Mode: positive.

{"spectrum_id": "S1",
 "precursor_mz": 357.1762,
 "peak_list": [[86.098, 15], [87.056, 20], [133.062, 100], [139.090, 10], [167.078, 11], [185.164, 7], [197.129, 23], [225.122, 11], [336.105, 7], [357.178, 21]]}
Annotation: Best ion formula, uncertain: C15H25N4O6+. A better scan would help confirm this. RT = 2.1 min

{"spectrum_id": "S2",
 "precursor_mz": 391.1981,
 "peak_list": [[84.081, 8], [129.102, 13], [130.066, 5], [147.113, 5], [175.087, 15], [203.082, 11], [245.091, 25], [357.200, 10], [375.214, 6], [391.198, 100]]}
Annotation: C19H27N4O5+; most likely C19H26N4O5 as [M+H]+. No structure assigned. RT = 2.1 min.
Candidates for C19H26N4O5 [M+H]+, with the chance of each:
NCCCCC(NC(=O)CC1NC(=O)C(Cc2ccccc2)NC1=O)C(=O)O (in silico) 0.15
none of these 0.85
Peak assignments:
391.198 precursor
245.091 C13H13N2O3+
175.087 C10H11N2O+
147.113 C6H15N2O2+
130.066 C9H8N+
129.102 C6H13N2O+
84.081 C5H10N+

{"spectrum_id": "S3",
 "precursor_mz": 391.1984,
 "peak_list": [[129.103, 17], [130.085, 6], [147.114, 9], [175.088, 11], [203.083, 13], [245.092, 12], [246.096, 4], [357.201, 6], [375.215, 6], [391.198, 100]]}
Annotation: C19H27N4O5+; most likely C19H26N4O5 as [M+H]+. No structure assigned. RT = 2.2 min

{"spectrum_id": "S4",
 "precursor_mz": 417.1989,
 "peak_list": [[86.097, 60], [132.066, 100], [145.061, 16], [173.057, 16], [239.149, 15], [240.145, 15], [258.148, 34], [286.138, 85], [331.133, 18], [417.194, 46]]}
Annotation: Best ion formula, uncertain: C17H29N4O8+. RT = 2.2 min.
Candidates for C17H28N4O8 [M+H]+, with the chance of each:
CCC(C)C(NC(=O)C(CC(=O)O)NC(=O)CN)C(=O)N1CC(O)CC1C(=O)O (in silico) 0.20
none of these 0.80
Peak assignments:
417.194 precursor
286.138 C12H20N3O5+
258.148 C16H20NO2+
240.145 C9H22NO6+
173.057 C9H7N3O+•
145.061 C5H9N2O3+
86.097 C5H12N+

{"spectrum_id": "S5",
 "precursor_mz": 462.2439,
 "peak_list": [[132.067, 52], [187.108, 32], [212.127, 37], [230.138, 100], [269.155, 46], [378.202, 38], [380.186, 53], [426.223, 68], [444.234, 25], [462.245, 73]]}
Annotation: Best ion formula, uncertain: C20H36N3O9+. A better scan would help confirm this. RT = 2.2 min.
Candidates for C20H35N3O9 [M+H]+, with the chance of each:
CCC(C)C(NCC(=O)C(O)C(O)C(O)CO)C(=O)N1CCCC1C(=O)NC(C)C(=O)O (in silico) 0.05
CC(C)CC(NCC(=O)C(O)C(O)C(O)CO)C(=O)N1CCCC1C(=O)NC(C)C(=O)O (in silico) 0.05
none of these 0.90
Peak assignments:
462.245 precursor
444.234 C20H34N3O8+ loss of H2O
426.223 C20H32N3O7+ loss of 2 H2O
378.202 C19H28N3O5+ loss of CH8O4
269.155 C18H21O2+
230.138 C11H20NO4+
212.127 C11H18NO3+
187.108 C8H15N2O3+

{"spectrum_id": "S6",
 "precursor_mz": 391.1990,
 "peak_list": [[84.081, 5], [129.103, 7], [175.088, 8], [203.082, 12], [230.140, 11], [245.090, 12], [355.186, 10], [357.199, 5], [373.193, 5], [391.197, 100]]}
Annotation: C19H27N4O5+; most likely C19H26N4O5 as [M+H]+. No structure assigned. RT = 2.2 min.
Candidates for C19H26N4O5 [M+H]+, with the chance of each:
NCCCCC(NC(=O)CC1NC(=O)C(Cc2ccccc2)NC1=O)C(=O)O (in silico) 0.15
none of these 0.85
Peak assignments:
391.197 precursor
245.090 C13H13N2O3+
230.140 C14H18N2O+•
203.082 C11H11N2O2+
129.103 C6H13N2O+
84.081 C5H10N+

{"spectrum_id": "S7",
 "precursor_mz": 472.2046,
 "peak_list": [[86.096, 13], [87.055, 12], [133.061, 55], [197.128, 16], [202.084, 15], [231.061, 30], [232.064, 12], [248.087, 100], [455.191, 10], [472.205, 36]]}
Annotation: C19H30N5O9+; most likely C19H29N5O9 as [M+H]+. No structure assigned. RT = 2.2 min.
Peak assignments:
472.205 precursor
248.087 C8H14N3O6+
231.061 C8H11N2O6+
197.128 C10H17N2O2+
133.061 C4H9N2O3+
87.055 C3H7N2O+
86.096 C5H12N+

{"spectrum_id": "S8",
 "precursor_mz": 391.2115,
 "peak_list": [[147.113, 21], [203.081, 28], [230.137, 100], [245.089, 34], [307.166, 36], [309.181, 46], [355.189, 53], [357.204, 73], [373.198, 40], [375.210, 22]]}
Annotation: Losses from the precursor: 2 H2O to 355.189. RT = 2.2 min

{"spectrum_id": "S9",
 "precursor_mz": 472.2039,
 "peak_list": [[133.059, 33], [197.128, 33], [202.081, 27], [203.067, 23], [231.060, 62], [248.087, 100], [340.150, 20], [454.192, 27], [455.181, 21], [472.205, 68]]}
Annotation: C19H30N5O9+; most likely C19H29N5O9 as [M+H]+. No structure assigned. RT = 2.2 min.
Peak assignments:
472.205 precursor
454.192 C19H28N5O8+ loss of H2O
340.150 C15H22N3O6+
248.087 C8H14N3O6+
231.060 C8H11N2O6+
203.067 C7H11N2O5+
202.081 C7H12N3O4+
197.128 C10H17N2O2+

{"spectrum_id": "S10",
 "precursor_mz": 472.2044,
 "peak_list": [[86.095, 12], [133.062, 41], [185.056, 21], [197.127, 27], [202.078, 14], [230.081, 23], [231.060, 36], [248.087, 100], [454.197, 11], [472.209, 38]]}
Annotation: C19H30N5O9+; most likely C19H29N5O9 as [M+H]+. No structure assigned. A better scan would help confirm this. RT = 2.2 min.
Peak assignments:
248.087 C8H14N3O6+
231.060 C8H11N2O6+
230.081 C13H12NO3+
197.127 C8H15N5O+•
185.056 C7H9N2O4+
86.095 C5H12N+

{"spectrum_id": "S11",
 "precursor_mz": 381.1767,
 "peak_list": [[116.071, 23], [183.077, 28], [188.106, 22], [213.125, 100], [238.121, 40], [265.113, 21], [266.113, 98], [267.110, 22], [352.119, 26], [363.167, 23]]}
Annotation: C17H25N4O6+; most likely C17H24N4O6 as [M+H]+. No structure assigned. RT = 2.2 min.
Candidates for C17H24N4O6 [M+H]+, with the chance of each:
O=C1CCC(C(=O)NCC(=O)N2CCCC2C(=O)N2CCCC2C(=O)O)N1 (in silico) 0.10
none of these 0.90
Peak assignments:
363.167 C17H23N4O5+ loss of H2O
266.113 C12H16N3O4+
265.113 C8H17N4O6+
213.125 C13H15N3+•
188.106 C12H14NO+
183.077 C8H11N2O3+
116.071 C5H10NO2+

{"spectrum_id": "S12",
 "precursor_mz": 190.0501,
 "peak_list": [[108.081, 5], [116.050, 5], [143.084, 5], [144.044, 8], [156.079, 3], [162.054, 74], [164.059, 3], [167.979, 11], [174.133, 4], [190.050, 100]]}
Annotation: [M+H]+ of C10H7NO3, probably Kynurenic acid, O=C(O)c1cc(=O)c2ccccc2[nH]1. Class: Quinolines and derivatives. A better scan would help confirm this. RT = 2.2 min.
Candidates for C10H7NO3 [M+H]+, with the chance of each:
Kynurenic acid, O=C(O)c1cc(=O)c2ccccc2[nH]1 0.74
8-hydroxy-2-quinolinecarboxylic acid, O=C(O)c1ccc2cccc(O)c2n1 0.05
none of these 0.21
Peak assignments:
190.050 precursor
162.054 C9H8NO2+ loss of CO
144.044 C9H6NO+ loss of CH2O2
116.050 C8H6N+ loss of C2H2O3

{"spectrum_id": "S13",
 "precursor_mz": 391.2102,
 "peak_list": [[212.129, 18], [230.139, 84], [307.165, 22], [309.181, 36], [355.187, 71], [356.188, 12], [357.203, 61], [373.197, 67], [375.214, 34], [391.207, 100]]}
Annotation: C17H31N2O8+; most likely C17H30N2O8 as [M+H]+. No structure assigned. Class: Carboxylic acids and derivatives. RT = 2.2 min.
Candidates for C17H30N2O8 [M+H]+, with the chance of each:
CC(C)CC(NCC(=O)C(O)C(O)C(O)CO)C(=O)N1CCCC1C(=O)O (in silico) 0.17
CCC(C)C(NCC(=O)C(O)C(O)C(O)CO)C(=O)N1CCCC1C(=O)O (in silico) 0.03
none of these 0.80
Peak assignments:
391.207 precursor
373.197 C17H29N2O7+ loss of H2O
355.187 C17H27N2O6+ loss of 2 H2O
309.181 C16H25N2O4+ loss of CH6O4
307.165 C16H23N2O4+ loss of CH8O4
230.139 C11H20NO4+
212.129 C14H16N2+•

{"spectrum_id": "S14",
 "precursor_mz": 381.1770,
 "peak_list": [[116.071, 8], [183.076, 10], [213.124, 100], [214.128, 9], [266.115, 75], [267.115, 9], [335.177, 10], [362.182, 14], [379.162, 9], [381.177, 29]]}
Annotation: C17H25N4O6+; most likely C17H24N4O6 as [M+H]+. No structure assigned. RT = 2.2 min.
Candidates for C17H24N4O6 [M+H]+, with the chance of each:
O=C1CCC(C(=O)NCC(=O)N2CCCC2C(=O)N2CCCC2C(=O)O)N1 (in silico) 0.11
none of these 0.89
Peak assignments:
381.177 precursor
213.124 C10H17N2O3+
183.076 C8H11N2O3+
116.071 C5H10NO2+

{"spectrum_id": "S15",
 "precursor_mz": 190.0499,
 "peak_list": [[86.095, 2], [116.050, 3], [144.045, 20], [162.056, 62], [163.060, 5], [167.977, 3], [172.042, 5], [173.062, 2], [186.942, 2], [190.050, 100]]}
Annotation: [M+H]+ of C10H7NO3; best candidate, uncertain: Kynurenic acid, O=C(O)c1cc(=O)c2ccccc2[nH]1. A better scan would help confirm this. RT = 2.2 min.
Candidates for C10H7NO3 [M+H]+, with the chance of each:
Kynurenic acid, O=C(O)c1cc(=O)c2ccccc2[nH]1 0.54
8-hydroxy-2-quinolinecarboxylic acid, O=C(O)c1ccc2cccc(O)c2n1 0.10
none of these 0.36
Peak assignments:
190.050 precursor
162.056 C9H8NO2+ loss of CO
116.050 C8H6N+ loss of C2H2O3

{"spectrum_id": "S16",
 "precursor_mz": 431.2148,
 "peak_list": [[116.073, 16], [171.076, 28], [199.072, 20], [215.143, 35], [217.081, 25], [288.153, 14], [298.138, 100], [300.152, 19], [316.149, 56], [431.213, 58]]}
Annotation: C18H31N4O8+; most likely C18H30N4O8 as [M+H]+. No structure assigned. Class: Carboxylic acids and derivatives. A better scan would help confirm this. RT = 2.3 min.
Peak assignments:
431.213 precursor
316.149 C13H22N3O6+
298.138 C13H20N3O5+
217.081 C8H13N2O5+
215.143 C15H19O+
199.072 C8H11N2O4+
171.076 C7H11N2O3+

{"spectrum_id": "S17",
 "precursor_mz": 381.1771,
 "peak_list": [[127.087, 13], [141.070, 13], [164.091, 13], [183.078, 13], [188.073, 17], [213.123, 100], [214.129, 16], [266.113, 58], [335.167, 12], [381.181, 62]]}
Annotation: Low-mass fragments fit 141.070 C11H9+, 127.087 C6H11N2O+. RT = 2.3 min

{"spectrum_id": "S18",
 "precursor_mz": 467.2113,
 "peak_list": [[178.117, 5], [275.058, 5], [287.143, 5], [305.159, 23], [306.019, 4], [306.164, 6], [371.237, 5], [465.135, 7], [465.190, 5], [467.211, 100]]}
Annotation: Losses from the precursor: C6H10O5 to 305.159. RT = 2.3 min

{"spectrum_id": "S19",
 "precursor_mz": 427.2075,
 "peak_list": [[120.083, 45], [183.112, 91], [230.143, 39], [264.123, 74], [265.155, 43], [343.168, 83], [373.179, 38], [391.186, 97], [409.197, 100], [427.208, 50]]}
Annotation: Best ion formula, uncertain: C20H31N2O8+. RT = 2.4 min.
Peak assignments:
427.208 precursor
409.197 C20H29N2O7+ loss of H2O
391.186 C20H27N2O6+ loss of 2 H2O
265.155 C14H21N2O3+
264.123 C14H18NO4+
183.112 C9H15N2O2+

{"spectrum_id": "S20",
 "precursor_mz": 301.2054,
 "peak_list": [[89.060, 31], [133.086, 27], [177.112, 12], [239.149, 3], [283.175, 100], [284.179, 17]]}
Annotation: Low-mass fragments fit 89.060 C4H9O2+. Possible markers: 89.060 (polyethylene glycol unit). RT = 2.4 min

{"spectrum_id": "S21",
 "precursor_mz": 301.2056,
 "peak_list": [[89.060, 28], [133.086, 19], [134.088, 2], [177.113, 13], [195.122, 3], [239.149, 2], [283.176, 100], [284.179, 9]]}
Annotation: Low-mass fragments fit 89.060 C4H9O2+. Possible markers: 89.060 (polyethylene glycol unit). RT = 2.4 min

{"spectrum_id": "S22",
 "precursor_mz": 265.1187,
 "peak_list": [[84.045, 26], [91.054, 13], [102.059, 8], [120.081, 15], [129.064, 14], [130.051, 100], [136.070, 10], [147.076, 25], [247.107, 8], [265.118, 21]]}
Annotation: Ion formula C13H17N2O4+; adduct and structure open. A better scan would help confirm this. RT = 2.4 min

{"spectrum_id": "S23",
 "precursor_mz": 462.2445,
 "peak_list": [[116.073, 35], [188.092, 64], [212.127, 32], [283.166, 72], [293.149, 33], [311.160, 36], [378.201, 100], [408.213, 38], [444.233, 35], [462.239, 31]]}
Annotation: C20H36N3O9+; most likely C20H35N3O9 as [M+H]+. No structure assigned. RT = 2.4 min.
Candidates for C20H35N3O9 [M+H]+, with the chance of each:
CC(C)CC(NC(=O)C(C)NCC(=O)C(O)C(O)C(O)CO)C(=O)N1CCCC1C(=O)O (in silico) 0.11
CCC(C)C(NC(=O)C(C)NCC(=O)C(O)C(O)C(O)CO)C(=O)N1CCCC1C(=O)O (in silico) 0.04
none of these 0.85
Peak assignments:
462.239 precursor
444.233 C20H34N3O8+ loss of H2O
408.213 C20H30N3O6+ loss of 3 H2O
378.201 C19H28N3O5+ loss of CH8O4
311.160 C15H23N2O5+
283.166 C14H23N2O4+
212.127 C11H18NO3+
188.092 C8H14NO4+

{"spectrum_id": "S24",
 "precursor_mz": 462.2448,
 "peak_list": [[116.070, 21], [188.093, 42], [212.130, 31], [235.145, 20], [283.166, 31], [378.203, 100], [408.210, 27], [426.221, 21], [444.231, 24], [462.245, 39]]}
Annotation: C20H36N3O9+; most likely C20H35N3O9 as [M+H]+. No structure assigned. RT = 2.4 min.
Candidates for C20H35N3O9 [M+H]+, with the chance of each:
CC(C)CC(NC(=O)C(C)NCC(=O)C(O)C(O)C(O)CO)C(=O)N1CCCC1C(=O)O (in silico) 0.11
CCC(C)C(NC(=O)C(C)NCC(=O)C(O)C(O)C(O)CO)C(=O)N1CCCC1C(=O)O (in silico) 0.04
none of these 0.85
Peak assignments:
462.245 precursor
444.231 C20H34N3O8+ loss of H2O
426.221 C20H32N3O7+ loss of 2 H2O
378.203 C19H28N3O5+ loss of CH8O4
283.166 C14H23N2O4+
235.145 C13H19N2O2+
212.130 C14H16N2+•
116.070 C5H10NO2+

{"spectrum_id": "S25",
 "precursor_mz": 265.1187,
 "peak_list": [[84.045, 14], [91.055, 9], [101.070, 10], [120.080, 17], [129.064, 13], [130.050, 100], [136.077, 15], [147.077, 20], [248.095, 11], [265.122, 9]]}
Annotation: [M+H]+ of C13H16N2O4, probably Phenylacetylglutamine, NC(=O)CCC(NC(=O)Cc1ccccc1)C(=O)O. Class: Carboxylic acids and derivatives. RT = 2.4 min.
Candidates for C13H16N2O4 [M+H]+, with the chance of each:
Phenylacetylglutamine, NC(=O)CCC(NC(=O)Cc1ccccc1)C(=O)O 0.78
none of these 0.22
Peak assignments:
147.077 C5H11N2O3+ (*NC(CCC(N)=O)C(=O)O)
130.050 C5H8NO3+ (*C(CCC(N)=O)C(=O)O)
120.080 C8H10N+
91.055 C7H7+ benzyl/tropylium
84.045 C4H6NO+

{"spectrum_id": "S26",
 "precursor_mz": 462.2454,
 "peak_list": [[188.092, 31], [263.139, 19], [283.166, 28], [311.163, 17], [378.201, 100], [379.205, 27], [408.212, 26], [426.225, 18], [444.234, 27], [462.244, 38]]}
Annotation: C20H36N3O9+; most likely C20H35N3O9 as [M+H]+. No structure assigned. RT = 2.5 min.
Candidates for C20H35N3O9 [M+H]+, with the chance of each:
CC(C)CC(NC(=O)C(C)NCC(=O)C(O)C(O)C(O)CO)C(=O)N1CCCC1C(=O)O (in silico) 0.11
CCC(C)C(NC(=O)C(C)NCC(=O)C(O)C(O)C(O)CO)C(=O)N1CCCC1C(=O)O (in silico) 0.04
none of these 0.85
Peak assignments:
462.244 precursor
444.234 C20H34N3O8+ loss of H2O
426.225 C20H32N3O7+ loss of 2 H2O
408.212 C20H30N3O6+ loss of 3 H2O
378.201 C19H28N3O5+ loss of CH8O4
311.163 C18H21N3O2+•
283.166 C14H23N2O4+
188.092 C8H14NO4+

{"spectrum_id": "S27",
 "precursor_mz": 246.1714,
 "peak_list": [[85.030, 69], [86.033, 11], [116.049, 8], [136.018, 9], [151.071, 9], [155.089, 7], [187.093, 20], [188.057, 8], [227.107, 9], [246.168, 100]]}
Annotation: Best ion formula, uncertain: C12H24NO4+. RT = 2.5 min

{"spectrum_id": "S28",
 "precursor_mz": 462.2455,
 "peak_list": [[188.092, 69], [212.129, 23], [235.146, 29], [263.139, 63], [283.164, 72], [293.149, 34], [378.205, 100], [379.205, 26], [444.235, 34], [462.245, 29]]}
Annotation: C20H36N3O9+; most likely C20H35N3O9 as [M+H]+. No structure assigned. RT = 2.5 min.
Candidates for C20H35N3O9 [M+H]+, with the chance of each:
CC(C)CC(NC(=O)C(C)NCC(=O)C(O)C(O)C(O)CO)C(=O)N1CCCC1C(=O)O (in silico) 0.11
CCC(C)C(NC(=O)C(C)NCC(=O)C(O)C(O)C(O)CO)C(=O)N1CCCC1C(=O)O (in silico) 0.04
none of these 0.85
Peak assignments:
462.245 precursor
444.235 C20H34N3O8+ loss of H2O
379.205 C16H31N2O8+ loss of C4H5NO
283.164 C14H23N2O4+
212.129 C14H16N2+•
188.092 C8H14NO4+

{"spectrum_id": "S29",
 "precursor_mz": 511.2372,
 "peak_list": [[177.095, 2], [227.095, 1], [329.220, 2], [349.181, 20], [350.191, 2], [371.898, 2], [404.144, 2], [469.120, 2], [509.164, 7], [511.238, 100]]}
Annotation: C20H40NaO13+; most likely C20H40O13 as [M+Na]+. No structure assigned. This ion alone may not settle the call. RT = 2.5 min.
Peak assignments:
511.238 precursor
349.181 C14H30NaO8+

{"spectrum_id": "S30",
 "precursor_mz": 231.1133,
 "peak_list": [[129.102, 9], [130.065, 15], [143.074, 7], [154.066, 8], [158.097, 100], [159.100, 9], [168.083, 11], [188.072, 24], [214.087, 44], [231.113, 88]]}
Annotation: [M+H]+ of C13H14N2O2; best candidate, uncertain: Tetrahydroharman-3-carboxylic acid, CC1NC(C(=O)O)Cc2c1[nH]c1ccccc21. Class: Harmala alkaloids. A better scan would help confirm this. RT = 2.5 min.
Candidates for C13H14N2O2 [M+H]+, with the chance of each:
Tetrahydroharman-3-carboxylic acid, CC1NC(C(=O)O)Cc2c1[nH]c1ccccc21 0.70
none of these 0.30
Peak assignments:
231.113 precursor
214.087 C13H12NO2+ loss of NH3
158.097 C11H12N+ loss of C2H3NO2
130.065 C9H8N+

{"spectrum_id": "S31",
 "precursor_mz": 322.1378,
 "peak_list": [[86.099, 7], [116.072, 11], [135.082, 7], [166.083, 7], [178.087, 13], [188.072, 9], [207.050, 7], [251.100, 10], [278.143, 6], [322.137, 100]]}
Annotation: No confident match or formula. RT = 2.5 min

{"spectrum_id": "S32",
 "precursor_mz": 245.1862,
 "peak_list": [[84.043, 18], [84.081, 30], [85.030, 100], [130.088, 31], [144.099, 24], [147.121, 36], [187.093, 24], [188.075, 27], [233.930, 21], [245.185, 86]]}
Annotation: Best ion formula, uncertain: C12H25N2O3+. RT = 2.5 min

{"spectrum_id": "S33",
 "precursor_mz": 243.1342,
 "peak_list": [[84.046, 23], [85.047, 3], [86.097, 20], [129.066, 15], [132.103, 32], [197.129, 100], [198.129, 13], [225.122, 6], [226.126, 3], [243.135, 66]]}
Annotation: C11H19N2O4+; most likely C11H18N2O4 as [M+H]+. No structure assigned. Class: Carboxylic acids and derivatives. A better scan would help confirm this. RT = 2.5 min.
Candidates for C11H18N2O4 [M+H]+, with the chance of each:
Pyroglutamylleucine, CC(C)CC(NC(=O)C1CCC(=O)N1)C(=O)O 0.31
PyroglutamylIsoleucine, CCC(C)C(NC(=O)C1CCC(=O)N1)C(=O)O 0.07
2-[(5-oxopyrrolidine-2-carbonyl)amino]hexanoic acid, CCCCC(NC(=O)C1CCC(=O)N1)C(=O)O 0.03
none of these 0.59
Peak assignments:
243.135 precursor
225.122 C11H17N2O3+ loss of H2O
197.129 C10H17N2O2+ loss of CH2O2
129.066 C5H9N2O2+
86.097 C5H12N+

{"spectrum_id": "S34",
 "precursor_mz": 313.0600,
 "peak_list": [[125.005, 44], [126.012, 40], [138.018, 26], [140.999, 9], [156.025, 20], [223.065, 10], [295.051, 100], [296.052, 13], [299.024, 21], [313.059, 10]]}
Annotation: Ranked ion formulas (unconfirmed): C11H13N4O5S+ (59% of fragment height). RT = 2.5 min

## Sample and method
Sample origin: Homo sapiens
Instrument: maXis
Study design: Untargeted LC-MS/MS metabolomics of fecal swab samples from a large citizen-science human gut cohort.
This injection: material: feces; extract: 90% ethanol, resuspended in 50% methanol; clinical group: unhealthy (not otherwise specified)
Study: AmericanGut3K dataset
